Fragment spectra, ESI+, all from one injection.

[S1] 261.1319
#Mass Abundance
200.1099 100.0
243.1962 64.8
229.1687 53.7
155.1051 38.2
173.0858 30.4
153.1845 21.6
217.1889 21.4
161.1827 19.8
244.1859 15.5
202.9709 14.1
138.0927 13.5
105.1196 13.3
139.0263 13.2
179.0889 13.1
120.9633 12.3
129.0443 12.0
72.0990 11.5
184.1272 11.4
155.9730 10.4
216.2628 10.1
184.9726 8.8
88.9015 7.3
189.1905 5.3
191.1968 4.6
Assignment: Ion formula probably C10H22NaO6+. A better scan would help confirm this. Some main peaks are unassigned, so the spectrum may be mixed. Eluted at 2.7 min.

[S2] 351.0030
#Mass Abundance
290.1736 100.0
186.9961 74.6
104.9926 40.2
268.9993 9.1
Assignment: Likely salt cluster ion: C8H12O8Na5+. Eluted at 2.8 min.

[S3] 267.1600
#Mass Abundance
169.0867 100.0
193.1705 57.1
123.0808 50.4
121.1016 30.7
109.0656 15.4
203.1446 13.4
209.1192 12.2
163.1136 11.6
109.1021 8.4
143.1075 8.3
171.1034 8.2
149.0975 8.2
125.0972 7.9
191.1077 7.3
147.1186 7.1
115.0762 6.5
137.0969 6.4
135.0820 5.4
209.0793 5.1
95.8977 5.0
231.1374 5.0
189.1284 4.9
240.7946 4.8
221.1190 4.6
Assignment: Losses from the precursor: CH2O2 + H2O to 203.1446, C6H10O4 to 121.1016. Fragments: 203.1446 C14H19O+, 169.0867 C9H13O3+, 123.0808 C8H11O+, 121.1016 C9H13+, 109.1021 C8H13+, 109.0656 C7H9O+. Ion C15H23O4+, likely [M+H]+ of C15H22O4; structure open. Eluted at 2.2 min.

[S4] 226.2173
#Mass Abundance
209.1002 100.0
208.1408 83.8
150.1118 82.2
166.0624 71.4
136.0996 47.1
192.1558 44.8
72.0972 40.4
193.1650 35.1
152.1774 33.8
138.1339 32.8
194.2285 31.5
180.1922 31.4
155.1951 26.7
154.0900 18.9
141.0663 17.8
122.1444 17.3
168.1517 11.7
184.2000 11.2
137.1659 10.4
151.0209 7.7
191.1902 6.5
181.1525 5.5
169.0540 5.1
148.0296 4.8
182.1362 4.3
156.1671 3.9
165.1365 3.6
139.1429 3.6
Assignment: Ion formula probably C14H28NO+. Another ion of the same compound would help confirm this. Some main peaks are unassigned, so the spectrum may be mixed. Eluted at 2.0 min.

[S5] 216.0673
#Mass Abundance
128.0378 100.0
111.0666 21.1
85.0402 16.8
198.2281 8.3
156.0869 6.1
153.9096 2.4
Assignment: Ion formula probably C7H15NNaO3S+. A better scan would help confirm this. Eluted at 2.7 min.

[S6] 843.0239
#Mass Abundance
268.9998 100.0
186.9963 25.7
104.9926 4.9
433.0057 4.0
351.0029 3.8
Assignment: Likely salt cluster ion: C20H30O20Na11+. Eluted at 2.8 min.

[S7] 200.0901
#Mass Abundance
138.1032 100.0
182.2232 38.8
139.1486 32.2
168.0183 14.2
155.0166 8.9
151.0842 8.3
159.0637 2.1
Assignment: No annotation. Eluted at 2.6 min.

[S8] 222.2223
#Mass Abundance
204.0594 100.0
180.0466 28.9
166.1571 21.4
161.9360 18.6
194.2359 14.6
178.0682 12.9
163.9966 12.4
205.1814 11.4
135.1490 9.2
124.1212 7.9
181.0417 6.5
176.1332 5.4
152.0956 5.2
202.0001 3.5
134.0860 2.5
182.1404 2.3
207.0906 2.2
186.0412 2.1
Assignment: Ion formula probably C15H28N+. Some main peaks are unassigned, so the spectrum may be mixed. Eluted at 2.2 min.

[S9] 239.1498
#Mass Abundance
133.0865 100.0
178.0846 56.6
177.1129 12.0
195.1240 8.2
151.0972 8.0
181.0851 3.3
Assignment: Fragment formulas: 177.1129 C8H17O4+, 133.0865 C6H13O3+. Likely pentaethylene glycol, OCCOCCOCCOCCOCCO (C10H22O6, [M+H]+). Eluted at 2.6 min.
Chance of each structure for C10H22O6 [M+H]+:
- pentaethylene glycol, OCCOCCOCCOCCOCCO, p=89%
- not listed, p=11%

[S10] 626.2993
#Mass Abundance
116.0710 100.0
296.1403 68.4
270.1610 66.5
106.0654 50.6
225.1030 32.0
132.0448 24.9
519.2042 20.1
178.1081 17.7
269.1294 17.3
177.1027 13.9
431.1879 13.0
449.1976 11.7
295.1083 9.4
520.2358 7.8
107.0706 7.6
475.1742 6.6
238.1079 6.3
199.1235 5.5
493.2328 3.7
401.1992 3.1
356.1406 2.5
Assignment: By mass alone: 116.0710 C5H10NO2+, 106.0654 C7H8N+. Eluted at 2.5 min.

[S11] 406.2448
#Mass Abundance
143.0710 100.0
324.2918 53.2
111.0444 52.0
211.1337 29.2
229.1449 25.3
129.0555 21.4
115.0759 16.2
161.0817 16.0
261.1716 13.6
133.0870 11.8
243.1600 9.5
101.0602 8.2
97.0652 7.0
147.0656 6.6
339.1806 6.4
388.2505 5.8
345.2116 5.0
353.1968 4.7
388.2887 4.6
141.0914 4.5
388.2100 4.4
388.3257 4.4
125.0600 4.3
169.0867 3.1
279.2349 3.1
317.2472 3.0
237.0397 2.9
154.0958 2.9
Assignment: Ion formula probably C19H36NO8+. Eluted at 2.4 min.

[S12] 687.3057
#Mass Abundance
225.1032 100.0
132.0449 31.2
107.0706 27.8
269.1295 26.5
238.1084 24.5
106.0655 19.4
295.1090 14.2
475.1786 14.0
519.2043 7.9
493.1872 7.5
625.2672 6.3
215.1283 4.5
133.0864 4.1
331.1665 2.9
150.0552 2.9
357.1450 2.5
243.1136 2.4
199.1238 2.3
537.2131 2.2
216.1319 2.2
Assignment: By mass alone: 107.0706 C4H11O3+, 106.0655 C7H8N+. Eluted at 2.3 min.

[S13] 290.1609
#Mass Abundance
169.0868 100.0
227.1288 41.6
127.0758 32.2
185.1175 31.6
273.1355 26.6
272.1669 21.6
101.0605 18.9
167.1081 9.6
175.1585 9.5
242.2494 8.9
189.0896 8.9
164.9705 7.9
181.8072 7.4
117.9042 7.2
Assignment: Losses from the precursor: NH3 to 273.1355. Fragment formulas: 227.1288 C12H19O4+, 185.1175 C10H17O3+, 169.0868 C9H13O3+, 167.1081 C10H15O2+, 127.0758 C7H11O2+, 101.0605 C5H9O2+. Ion C13H24NO6+, likely [M+NH4]+ of C13H20O6; structure open. Eluted at 2.1 min.
Chance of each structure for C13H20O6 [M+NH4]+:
- 6,8-dioxotridecanedioic acid, O=C(O)CCCCC(=O)CC(=O)CCCCC(=O)O, p=5%
- CCC1CC(=O)OC(C)CC(=O)OC(C)CC(=O)O1, p=3%
- CC(C)(CC(=O)CC(=O)CC(C)(C)C(=O)O)C(=O)O (in silico), p=3%
- not listed, p=89%

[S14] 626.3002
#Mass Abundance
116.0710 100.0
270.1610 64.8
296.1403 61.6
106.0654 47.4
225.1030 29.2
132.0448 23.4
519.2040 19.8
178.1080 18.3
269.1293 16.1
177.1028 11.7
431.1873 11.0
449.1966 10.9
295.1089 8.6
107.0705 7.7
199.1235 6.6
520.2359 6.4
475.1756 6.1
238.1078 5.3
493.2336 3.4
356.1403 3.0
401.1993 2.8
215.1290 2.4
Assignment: By mass alone: 116.0710 C5H10NO2+, 106.0654 C7H8N+. Eluted at 2.4 min.

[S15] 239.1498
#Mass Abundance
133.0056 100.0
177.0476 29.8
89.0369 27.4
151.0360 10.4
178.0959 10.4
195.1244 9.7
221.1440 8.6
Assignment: Composition C10H23O6+; not identified further. A better scan would help confirm this. Some main peaks are unassigned, so the spectrum may be mixed. Eluted at 2.6 min.

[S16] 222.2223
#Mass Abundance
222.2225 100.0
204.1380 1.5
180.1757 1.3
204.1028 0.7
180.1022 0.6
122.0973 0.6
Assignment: Losses from the precursor: C3H6 to 180.1757. Ion formula probably C15H28N+. A better scan would help confirm this. Eluted at 2.2 min.

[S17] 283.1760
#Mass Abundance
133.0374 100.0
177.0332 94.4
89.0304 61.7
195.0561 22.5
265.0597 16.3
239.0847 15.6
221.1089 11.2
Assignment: Composition C12H27O7+; not identified further. A better scan would help confirm this. Some main peaks are unassigned, so the spectrum may be mixed. Eluted at 2.5 min.

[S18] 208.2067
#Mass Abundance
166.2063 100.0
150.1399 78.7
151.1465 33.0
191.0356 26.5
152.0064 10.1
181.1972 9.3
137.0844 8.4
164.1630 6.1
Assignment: Ion formula probably C14H26N+. Some main peaks are unassigned, so the spectrum may be mixed. Eluted at 2.1 min.

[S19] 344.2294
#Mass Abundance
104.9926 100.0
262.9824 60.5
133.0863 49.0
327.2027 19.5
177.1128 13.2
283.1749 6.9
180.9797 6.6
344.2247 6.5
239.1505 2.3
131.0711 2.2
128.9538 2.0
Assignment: Losses from the precursor: NH3 to 327.2027. Fragment formulas: 327.2027 C14H31O8+, 133.0863 C6H13O3+. Composition C14H34NO8+; not identified further. Some main peaks are unassigned, so the spectrum may be mixed. Eluted at 2.6 min.

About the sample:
Species: Homo sapiens
MS platform: LTQ Orbitrap Velos
Run details: strain: HEK293T-ACE2; time: 24 h; treatment: SARS-CoV-2 infection (USA-WA1/2020); material: cells
Title: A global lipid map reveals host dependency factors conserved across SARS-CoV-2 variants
